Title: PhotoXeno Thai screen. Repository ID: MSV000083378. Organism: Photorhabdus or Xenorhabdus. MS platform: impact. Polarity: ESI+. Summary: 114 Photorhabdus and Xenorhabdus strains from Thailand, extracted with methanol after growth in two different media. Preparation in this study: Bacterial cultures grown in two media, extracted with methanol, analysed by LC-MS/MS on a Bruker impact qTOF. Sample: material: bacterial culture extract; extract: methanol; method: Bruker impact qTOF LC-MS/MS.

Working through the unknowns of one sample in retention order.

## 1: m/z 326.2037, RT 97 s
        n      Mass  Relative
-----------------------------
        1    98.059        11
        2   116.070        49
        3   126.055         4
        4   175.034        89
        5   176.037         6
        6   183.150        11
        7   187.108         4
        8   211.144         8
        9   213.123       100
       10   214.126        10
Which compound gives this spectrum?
[M+H]+ of C16H27N3O4; a weak lead is Ile-Pro-Pro, CCC(C)C(N)C(=O)N1CCCC1C(=O)N1CCCC1C(=O)O or something close to it. Likely class: Polypeptides. Estimated probability 0.52.
Chance of each structure for C16H27N3O4 [M+H]+: Ile-Pro-Pro, CCC(C)C(N)C(=O)N1CCCC1C(=O)N1CCCC1C(=O)O (0.38); Leu-Pro-Pro, CC(C)CC(N)C(=O)N1CCCC1C(=O)N1CCCC1C(=O)O (0.30); other (0.32)
Annotated peaks: m/z 98.059 C5H8NO+; m/z 116.070 C5H10NO2+; m/z 126.055 C6H8NO2+; m/z 183.150 C10H19N2O+; m/z 187.108 C8H15N2O3+; m/z 211.144 C11H19N2O2+; m/z 213.123 C10H17N2O3+

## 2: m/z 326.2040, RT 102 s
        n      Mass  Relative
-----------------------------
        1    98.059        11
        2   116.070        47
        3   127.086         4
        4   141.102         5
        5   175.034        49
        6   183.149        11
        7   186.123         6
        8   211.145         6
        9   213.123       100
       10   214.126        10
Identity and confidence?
[M+H]+ of C16H27N3O4; a weak lead is Ile-Pro-Pro, CCC(C)C(N)C(=O)N1CCCC1C(=O)N1CCCC1C(=O)O or something close to it. Likely class: Polypeptides. Estimated probability 0.52.
Chance of each structure for C16H27N3O4 [M+H]+: Ile-Pro-Pro, CCC(C)C(N)C(=O)N1CCCC1C(=O)N1CCCC1C(=O)O (0.38); Leu-Pro-Pro, CC(C)CC(N)C(=O)N1CCCC1C(=O)N1CCCC1C(=O)O (0.30); other (0.32)
Annotated peaks: m/z 98.059 C5H8NO+; m/z 116.070 C5H10NO2+; m/z 127.086 C6H11N2O+; m/z 141.102 C7H13N2O+; m/z 183.149 C10H19N2O+; m/z 186.123 C8H16N3O2+; m/z 211.145 C11H19N2O2+; m/z 213.123 C10H17N2O3+

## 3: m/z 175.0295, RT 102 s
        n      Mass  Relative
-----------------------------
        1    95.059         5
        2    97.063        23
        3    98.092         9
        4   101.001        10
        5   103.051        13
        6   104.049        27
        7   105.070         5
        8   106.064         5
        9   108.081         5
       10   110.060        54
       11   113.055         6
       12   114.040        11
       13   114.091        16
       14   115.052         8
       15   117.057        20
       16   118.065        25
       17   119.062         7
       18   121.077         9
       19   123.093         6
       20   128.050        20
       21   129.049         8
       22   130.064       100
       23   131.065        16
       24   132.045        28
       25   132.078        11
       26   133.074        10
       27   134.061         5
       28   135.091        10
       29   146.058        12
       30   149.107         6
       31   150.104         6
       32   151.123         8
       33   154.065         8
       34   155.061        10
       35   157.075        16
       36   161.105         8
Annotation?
Not annotated.

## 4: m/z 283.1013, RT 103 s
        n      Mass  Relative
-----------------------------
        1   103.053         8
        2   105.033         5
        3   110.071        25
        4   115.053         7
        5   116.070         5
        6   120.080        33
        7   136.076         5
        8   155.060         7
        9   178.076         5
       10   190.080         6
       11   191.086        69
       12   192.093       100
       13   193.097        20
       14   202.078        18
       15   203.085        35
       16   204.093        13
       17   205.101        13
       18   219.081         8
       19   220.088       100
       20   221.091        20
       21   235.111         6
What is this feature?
Composition C14H16N2NaO3+; not identified further. Another ion of the same compound would help confirm this. Some main peaks are unassigned, so the spectrum may be mixed.

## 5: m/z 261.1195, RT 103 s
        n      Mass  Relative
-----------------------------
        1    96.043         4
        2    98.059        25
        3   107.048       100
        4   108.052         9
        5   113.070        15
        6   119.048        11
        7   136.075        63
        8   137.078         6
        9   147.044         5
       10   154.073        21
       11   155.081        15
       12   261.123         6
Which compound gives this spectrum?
Likely cyclo(tyrosyl-prolyl), O=C1NC(Cc2ccc(O)cc2)C(=O)N2CCCC12 or a close isomer (C14H16N2O3, [M+H]+). Likely class: Carboxylic acids and derivatives. Estimated probability 0.87.
Chance of each structure for C14H16N2O3 [M+H]+: cyclo(tyrosyl-prolyl), O=C1NC(Cc2ccc(O)cc2)C(=O)N2CCCC12 (0.87); O=C1NC2CCCN(C2=O)C1Cc1ccc(O)cc1 (0.04); other (0.09)
Annotated peaks: m/z 96.043 C5H6NO+; m/z 98.059 C5H8NO+; m/z 107.048 C7H7O+; m/z 113.070 C5H9N2O+; m/z 119.048 C8H7O+; m/z 136.075 C8H10NO+; m/z 147.044 C9H7O2+; m/z 155.081 C7H11N2O2+; m/z 261.123 precursor

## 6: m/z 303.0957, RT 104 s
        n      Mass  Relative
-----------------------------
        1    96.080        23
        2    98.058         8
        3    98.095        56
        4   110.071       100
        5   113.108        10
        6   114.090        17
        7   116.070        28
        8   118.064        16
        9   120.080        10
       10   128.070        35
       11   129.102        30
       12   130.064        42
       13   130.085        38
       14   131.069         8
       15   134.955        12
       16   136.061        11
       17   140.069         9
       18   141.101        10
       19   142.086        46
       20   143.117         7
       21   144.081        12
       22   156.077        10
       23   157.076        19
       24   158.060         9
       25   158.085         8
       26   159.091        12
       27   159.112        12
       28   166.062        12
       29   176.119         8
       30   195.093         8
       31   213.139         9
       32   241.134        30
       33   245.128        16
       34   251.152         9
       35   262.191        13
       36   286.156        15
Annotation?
Low-mass fragments fit 116.070 C5H10NO2+, 113.108 C6H13N2+, 98.095 C6H12N+. Formula candidates: C15H15N2O5+, score 0.27.

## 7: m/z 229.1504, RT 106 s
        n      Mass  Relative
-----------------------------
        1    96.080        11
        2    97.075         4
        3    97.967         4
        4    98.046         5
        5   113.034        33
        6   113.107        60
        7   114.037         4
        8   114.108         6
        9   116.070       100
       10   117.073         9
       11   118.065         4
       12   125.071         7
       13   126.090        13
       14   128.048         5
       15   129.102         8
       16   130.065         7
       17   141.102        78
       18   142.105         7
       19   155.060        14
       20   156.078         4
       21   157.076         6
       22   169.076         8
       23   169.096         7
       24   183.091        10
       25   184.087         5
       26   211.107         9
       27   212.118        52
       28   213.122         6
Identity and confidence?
Ion formula probably C11H21N2O3+. Another ion of the same compound would help confirm this. Estimated probability 0.52.
Annotated peaks: m/z 96.080 C6H10N+; m/z 97.075 C5H9N2+; m/z 113.034 C4H5N2O2+; m/z 113.107 C6H13N2+; m/z 116.070 C5H10NO2+; m/z 118.065 C8H8N+; m/z 125.071 C6H9N2O+; m/z 126.090 C7H12NO+; m/z 129.102 C6H13N2O+; m/z 130.065 C9H8N+; m/z 141.102 C7H13N2O+; m/z 169.096 C8H13N2O2+

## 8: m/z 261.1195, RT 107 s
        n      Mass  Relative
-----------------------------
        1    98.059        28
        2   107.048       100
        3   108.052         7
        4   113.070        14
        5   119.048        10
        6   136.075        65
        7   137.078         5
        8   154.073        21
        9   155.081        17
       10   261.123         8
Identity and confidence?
Likely cyclo(tyrosyl-prolyl), O=C1NC(Cc2ccc(O)cc2)C(=O)N2CCCC12 or a close isomer (C14H16N2O3, [M+H]+). Likely class: Carboxylic acids and derivatives. Estimated probability 0.87.
Chance of each structure for C14H16N2O3 [M+H]+: cyclo(tyrosyl-prolyl), O=C1NC(Cc2ccc(O)cc2)C(=O)N2CCCC12 (0.87); O=C1NC2CCCN(C2=O)C1Cc1ccc(O)cc1 (0.04); other (0.09)
Annotated peaks: m/z 98.059 C5H8NO+; m/z 107.048 C7H7O+; m/z 113.070 C5H9N2O+; m/z 119.048 C8H7O+; m/z 136.075 C8H10NO+; m/z 155.081 C7H11N2O2+; m/z 261.123 precursor

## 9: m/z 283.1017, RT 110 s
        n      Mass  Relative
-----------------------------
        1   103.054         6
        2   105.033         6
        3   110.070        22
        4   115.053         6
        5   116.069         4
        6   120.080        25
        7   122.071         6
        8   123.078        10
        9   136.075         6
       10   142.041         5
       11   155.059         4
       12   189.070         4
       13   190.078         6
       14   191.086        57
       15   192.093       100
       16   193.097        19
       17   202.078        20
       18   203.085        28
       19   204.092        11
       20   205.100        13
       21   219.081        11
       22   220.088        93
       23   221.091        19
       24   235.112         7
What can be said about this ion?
Composition C14H16N2NaO3+; not identified further. Another ion of the same compound would help confirm this.

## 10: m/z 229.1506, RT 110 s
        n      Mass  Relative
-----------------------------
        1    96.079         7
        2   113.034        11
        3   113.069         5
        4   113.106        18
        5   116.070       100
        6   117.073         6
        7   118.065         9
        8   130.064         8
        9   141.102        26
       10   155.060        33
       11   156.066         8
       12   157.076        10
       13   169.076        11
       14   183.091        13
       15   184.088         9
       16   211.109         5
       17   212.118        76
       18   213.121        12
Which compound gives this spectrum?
Ion formula probably C11H21N2O3+. This spectrum alone may not be enough to confirm it. Some main peaks are unassigned, so the spectrum may be mixed.

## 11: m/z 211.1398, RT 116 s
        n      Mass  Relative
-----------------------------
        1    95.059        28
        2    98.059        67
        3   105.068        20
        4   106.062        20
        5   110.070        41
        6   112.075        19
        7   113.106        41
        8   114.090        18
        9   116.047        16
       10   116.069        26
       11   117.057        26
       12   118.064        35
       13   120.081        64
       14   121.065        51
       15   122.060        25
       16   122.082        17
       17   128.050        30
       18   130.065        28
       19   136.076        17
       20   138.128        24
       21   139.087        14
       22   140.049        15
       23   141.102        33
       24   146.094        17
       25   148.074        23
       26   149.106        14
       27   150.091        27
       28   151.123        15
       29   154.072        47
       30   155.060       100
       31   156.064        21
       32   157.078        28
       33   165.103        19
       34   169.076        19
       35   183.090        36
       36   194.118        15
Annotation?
Low-mass fragments fit 138.128 C9H16N+, 116.069 C5H10NO2+, 113.106 C6H13N2+.

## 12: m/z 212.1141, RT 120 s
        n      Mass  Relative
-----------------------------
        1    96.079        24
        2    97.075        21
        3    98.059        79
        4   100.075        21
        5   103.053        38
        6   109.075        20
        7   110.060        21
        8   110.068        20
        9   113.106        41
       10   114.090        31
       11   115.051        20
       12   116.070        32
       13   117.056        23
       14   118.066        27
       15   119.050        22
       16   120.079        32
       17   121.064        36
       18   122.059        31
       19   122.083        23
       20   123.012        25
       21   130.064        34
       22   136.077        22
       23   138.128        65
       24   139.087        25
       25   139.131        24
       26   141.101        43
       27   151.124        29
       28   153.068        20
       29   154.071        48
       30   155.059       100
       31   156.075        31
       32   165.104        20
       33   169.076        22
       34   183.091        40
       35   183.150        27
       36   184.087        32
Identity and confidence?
Low-mass fragments fit 151.124 C9H15N2+, 138.128 C9H16N+, 113.106 C6H13N2+.

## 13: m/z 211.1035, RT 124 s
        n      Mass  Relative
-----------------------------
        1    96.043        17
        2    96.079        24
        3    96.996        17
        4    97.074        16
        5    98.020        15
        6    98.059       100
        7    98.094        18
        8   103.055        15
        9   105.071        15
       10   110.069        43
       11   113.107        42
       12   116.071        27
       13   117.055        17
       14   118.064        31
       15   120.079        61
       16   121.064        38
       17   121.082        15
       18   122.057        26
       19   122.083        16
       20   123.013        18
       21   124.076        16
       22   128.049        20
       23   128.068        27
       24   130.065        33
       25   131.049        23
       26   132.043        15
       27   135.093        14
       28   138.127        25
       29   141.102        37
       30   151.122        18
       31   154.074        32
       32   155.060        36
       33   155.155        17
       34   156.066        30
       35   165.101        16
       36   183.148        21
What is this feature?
Low-mass fragments fit 113.107 C6H13N2+.

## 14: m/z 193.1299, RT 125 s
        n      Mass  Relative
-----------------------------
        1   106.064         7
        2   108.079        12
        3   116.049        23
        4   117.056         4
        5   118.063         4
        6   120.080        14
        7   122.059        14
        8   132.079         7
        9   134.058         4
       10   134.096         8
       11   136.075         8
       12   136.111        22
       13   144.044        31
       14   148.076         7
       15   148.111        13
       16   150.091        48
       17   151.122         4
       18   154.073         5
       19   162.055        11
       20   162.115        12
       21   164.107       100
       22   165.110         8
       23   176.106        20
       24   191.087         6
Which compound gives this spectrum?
Ion formula probably C11H17N2O+. This scan alone may not settle the call. Estimated probability 0.57.
Annotated peaks: m/z 106.064 C7H8N+; m/z 108.079 C7H10N+; m/z 116.049 C8H6N+; m/z 118.063 C8H8N+; m/z 122.059 C7H8NO+; m/z 132.079 C9H10N+; m/z 134.058 C8H8NO+; m/z 134.096 C9H12N+; m/z 136.075 C8H10NO+; m/z 136.111 C9H14N+; m/z 148.076 C9H10NO+; m/z 148.111 C10H14N+; m/z 150.091 C9H12NO+; m/z 151.122 C9H15N2+; m/z 164.107 C10H14NO+; m/z 176.106 C11H14NO+

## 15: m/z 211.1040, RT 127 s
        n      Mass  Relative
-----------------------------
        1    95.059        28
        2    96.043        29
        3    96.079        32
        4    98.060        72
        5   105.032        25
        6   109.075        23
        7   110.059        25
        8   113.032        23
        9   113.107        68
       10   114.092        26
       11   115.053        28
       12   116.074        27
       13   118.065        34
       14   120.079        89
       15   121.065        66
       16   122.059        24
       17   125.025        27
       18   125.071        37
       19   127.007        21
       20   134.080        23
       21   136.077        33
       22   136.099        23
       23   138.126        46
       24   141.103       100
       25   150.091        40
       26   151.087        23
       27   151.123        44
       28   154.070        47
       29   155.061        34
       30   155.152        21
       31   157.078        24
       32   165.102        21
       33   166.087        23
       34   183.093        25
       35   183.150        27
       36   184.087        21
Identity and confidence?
Low-mass fragments fit 134.080 C5H12NO3+, 113.107 C6H13N2+. Formula candidates: C10H15N2O3+, score 0.43.

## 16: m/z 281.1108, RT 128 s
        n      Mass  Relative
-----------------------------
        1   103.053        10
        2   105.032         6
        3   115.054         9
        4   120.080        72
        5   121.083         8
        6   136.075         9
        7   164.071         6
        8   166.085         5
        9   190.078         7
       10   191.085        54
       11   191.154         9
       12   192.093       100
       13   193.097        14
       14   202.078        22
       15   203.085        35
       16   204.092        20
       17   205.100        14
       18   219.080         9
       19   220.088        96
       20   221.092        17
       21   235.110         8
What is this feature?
Ion formula probably C13H17N2O5+. This scan alone may not settle the call. Some main peaks are unassigned, so the spectrum may be mixed.
